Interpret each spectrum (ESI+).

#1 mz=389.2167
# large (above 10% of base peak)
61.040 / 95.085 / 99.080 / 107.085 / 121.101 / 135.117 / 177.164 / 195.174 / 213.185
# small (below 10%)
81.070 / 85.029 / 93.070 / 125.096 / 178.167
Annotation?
C19H33O8+; most likely C19H32O8 as [M+H]+. No structure assigned. Retention time: 191 s.
Fragment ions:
- m/z 81.070 C6H9+
- m/z 85.029 C4H5O2+
- m/z 93.070 C7H9+
- m/z 95.085 C7H11+
- m/z 99.080 C6H11O+
- m/z 107.085 C8H11+
- m/z 121.101 C9H13+
- m/z 125.096 C8H13O+
- m/z 135.117 C10H15+
- m/z 177.164 C13H21+
- m/z 195.174 C13H23O+
- m/z 213.185 C13H25O2+

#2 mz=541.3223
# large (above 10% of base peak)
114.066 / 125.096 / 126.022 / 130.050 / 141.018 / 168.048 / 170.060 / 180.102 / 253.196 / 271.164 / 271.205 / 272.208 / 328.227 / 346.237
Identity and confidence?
Tentative composition C26H45N4O8+. A better scan would help confirm this. Retention time: 192 s.
Fragment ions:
- m/z 114.066 C4H8N3O+
- m/z 125.096 C8H13O+
- m/z 130.050 C5H8NO3+
- m/z 141.018 C6H5O4+
- m/z 170.060 C11H8NO+
- m/z 180.102 C10H14NO2+
- m/z 253.196 C19H25+
- m/z 271.164 C13H23N2O4+
- m/z 271.205 C19H27O+
- m/z 328.227 C21H30NO2+
- m/z 346.237 C21H32NO3+

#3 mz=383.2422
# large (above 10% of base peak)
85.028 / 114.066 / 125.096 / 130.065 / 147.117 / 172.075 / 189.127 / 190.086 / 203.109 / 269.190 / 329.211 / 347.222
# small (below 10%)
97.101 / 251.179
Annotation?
Neutral losses: 2 H2O to 347.222, 3 H2O to 329.211. Low-mass fragments fit 147.117 C11H15+, 130.065 C9H8N+, 125.096 C8H13O+, 114.066 C4H8N3O+, 97.101 C7H13+, 85.028 C4H5O2+. Tentative formulas, best first: C22H31N4O2+ (score 0.27, explains 91%). Retention time: 192 s.

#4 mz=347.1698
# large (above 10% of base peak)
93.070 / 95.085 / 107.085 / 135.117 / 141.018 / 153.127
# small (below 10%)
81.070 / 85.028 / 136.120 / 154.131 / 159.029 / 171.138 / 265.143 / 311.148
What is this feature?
C16H27O8+; most likely C16H26O8 as [M+H]+. No structure assigned. Retention time: 192 s.
Fragment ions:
- m/z 81.070 C6H9+
- m/z 85.028 C4H5O2+
- m/z 93.070 C7H9+
- m/z 95.085 C7H11+
- m/z 107.085 C8H11+
- m/z 135.117 C10H15+
- m/z 141.018 C6H5O4+
- m/z 153.127 C10H17O+
- m/z 159.029 C6H7O5+
- m/z 171.138 C10H19O2+

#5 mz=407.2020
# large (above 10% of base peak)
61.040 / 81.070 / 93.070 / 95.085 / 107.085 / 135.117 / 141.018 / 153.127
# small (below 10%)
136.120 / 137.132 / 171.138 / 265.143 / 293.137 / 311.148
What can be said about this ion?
Tentative formulas, best first: C17H31N2O9+ (score 0.56, explains 94%). Assuming C17H31N2O9+: fragment formulas: 311.148 C16H23O6+, 293.137 C16H21O5+, 265.143 C15H21O4+, 171.138 C10H19O2+, 153.127 C10H17O+, 141.018 C6H5O4+, 137.132 C10H17+, 135.117 C10H15+, 107.085 C8H11+, 95.085 C7H11+, 93.070 C7H9+, 81.070 C6H9+. Retention time: 192 s.

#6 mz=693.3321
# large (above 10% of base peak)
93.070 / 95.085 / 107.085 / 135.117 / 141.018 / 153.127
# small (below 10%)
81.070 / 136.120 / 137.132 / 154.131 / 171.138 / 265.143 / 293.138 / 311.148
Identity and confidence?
Tentative composition C32H53O16+. Retention time: 193 s.
Fragment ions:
- m/z 81.070 C6H9+
- m/z 93.070 C7H9+
- m/z 95.085 C7H11+
- m/z 107.085 C8H11+
- m/z 135.117 C10H15+
- m/z 137.132 C10H17+
- m/z 141.018 C6H5O4+
- m/z 153.127 C10H17O+
- m/z 171.138 C10H19O2+
- m/z 265.143 C15H21O4+
- m/z 293.138 C16H21O5+
- m/z 311.148 C16H23O6+

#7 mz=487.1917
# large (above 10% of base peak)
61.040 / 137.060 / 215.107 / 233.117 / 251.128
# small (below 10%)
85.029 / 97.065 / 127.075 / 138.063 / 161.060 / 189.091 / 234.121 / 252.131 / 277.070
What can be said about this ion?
Tentative formulas, best first: C21H31N2O11+ (score 0.66, explains 98%). Assuming C21H31N2O11+: peaks explained: 251.128 C14H19O4+, 233.117 C14H17O3+, 215.107 C14H15O2+, 189.091 C12H13O2+, 161.060 C10H9O2+, 137.060 C8H9O2+, 97.065 C6H9O+. Retention time: 194 s.

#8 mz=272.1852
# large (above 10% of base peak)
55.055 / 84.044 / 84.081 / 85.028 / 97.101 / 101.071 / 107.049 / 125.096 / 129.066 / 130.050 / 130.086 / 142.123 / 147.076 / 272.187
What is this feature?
Tentative composition C14H26NO4+. Retention time: 195 s.
Fragment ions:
- m/z 55.055 C4H7+
- m/z 84.044 C4H6NO+
- m/z 84.081 C5H10N+
- m/z 85.028 C4H5O2+
- m/z 97.101 C7H13+
- m/z 107.049 C7H7O+
- m/z 125.096 C8H13O+
- m/z 130.050 C5H8NO3+
- m/z 130.086 C6H12NO2+
- m/z 142.123 C8H16NO+
- m/z 272.187 precursor

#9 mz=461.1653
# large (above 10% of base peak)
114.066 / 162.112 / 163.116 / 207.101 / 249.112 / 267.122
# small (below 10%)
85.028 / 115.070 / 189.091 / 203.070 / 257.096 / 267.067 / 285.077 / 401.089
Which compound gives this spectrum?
Tentative composition C20H29O12+. Retention time: 195 s.

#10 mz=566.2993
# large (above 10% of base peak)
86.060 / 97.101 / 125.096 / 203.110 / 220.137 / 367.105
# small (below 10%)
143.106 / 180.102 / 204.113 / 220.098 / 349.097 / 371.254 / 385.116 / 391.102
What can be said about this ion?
Low-mass fragments fit 125.096 C8H13O+, 97.101 C7H13+, 86.060 C4H8NO+. Retention time: 197 s.

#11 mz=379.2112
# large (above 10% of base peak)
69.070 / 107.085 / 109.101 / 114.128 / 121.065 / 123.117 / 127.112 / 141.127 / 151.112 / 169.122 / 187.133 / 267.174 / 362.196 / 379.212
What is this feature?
C21H31O6+; most likely C21H30O6 as [M+H]+. No structure assigned. Retention time: 198 s.
Fragment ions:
- m/z 69.070 C5H9+
- m/z 107.085 C8H11+
- m/z 109.101 C8H13+
- m/z 121.065 C8H9O+
- m/z 123.117 C9H15+
- m/z 127.112 C8H15O+
- m/z 141.127 C9H17O+
- m/z 151.112 C10H15O+
- m/z 169.122 C10H17O2+
- m/z 187.133 C10H19O3+
- m/z 267.174 C19H23O+
- m/z 379.212 precursor

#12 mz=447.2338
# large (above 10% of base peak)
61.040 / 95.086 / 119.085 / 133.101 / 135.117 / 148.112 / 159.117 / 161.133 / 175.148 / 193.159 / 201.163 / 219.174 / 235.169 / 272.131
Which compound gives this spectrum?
Tentative composition C20H35N2O9+. This ion alone may not settle the call. Retention time: 199 s.
Fragment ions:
- m/z 95.086 C7H11+
- m/z 119.085 C9H11+
- m/z 133.101 C10H13+
- m/z 135.117 C10H15+
- m/z 148.112 C10H14N+
- m/z 159.117 C12H15+
- m/z 161.133 C12H17+
- m/z 175.148 C13H19+
- m/z 193.159 C13H21O+
- m/z 201.163 C15H21+
- m/z 219.174 C15H23O+
- m/z 235.169 C15H23O2+

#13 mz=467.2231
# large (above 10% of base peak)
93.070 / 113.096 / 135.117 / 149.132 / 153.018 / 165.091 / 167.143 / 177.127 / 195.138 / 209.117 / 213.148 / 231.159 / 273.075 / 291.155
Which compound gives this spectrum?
Tentative composition C19H35N2O11+. Retention time: 200 s.
Fragment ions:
- m/z 93.070 C7H9+
- m/z 113.096 C7H13O+
- m/z 135.117 C10H15+
- m/z 149.132 C11H17+
- m/z 153.018 C7H5O4+
- m/z 165.091 C10H13O2+
- m/z 167.143 C11H19O+
- m/z 177.127 C12H17O+
- m/z 195.138 C12H19O2+
- m/z 209.117 C12H17O3+
- m/z 213.148 C12H21O3+
- m/z 231.159 C12H23O4+
- m/z 291.155 C12H23N2O6+

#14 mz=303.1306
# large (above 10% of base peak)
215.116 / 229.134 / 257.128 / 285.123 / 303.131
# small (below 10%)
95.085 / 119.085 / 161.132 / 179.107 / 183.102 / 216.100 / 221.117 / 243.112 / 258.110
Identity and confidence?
Tentative composition C14H20N2NaO4+. This ion alone may not settle the call. Retention time: 200 s.

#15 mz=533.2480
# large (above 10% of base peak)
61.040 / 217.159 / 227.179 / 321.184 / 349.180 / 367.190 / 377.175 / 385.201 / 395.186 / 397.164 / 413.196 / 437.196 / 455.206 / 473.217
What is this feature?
Tentative composition C27H37N2O9+. Retention time: 201 s.
Fragment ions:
- m/z 217.159 C15H21O+
- m/z 227.179 C17H23+
- m/z 321.184 C22H25O2+
- m/z 349.180 C23H25O3+
- m/z 367.190 C23H27O4+
- m/z 377.175 C24H25O4+
- m/z 385.201 C23H29O5+
- m/z 395.186 C24H27O5+
- m/z 397.164 C23H25O6+
- m/z 413.196 C24H29O6+
- m/z 437.196 C26H29O6+ (loss of CH8N2O3)
- m/z 455.206 C26H31O7+ (loss of CH6N2O2)
- m/z 473.217 C26H33O8+ (loss of CH4N2O)

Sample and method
Species: Homo sapiens
MS platform: Q Exactive
Method: C18 RP-UHPLC, positive mode, Q Exactive
Clinical group: type 1 diabetes, overweight
Material: urine
Data set: IIN - Seed Urine Data
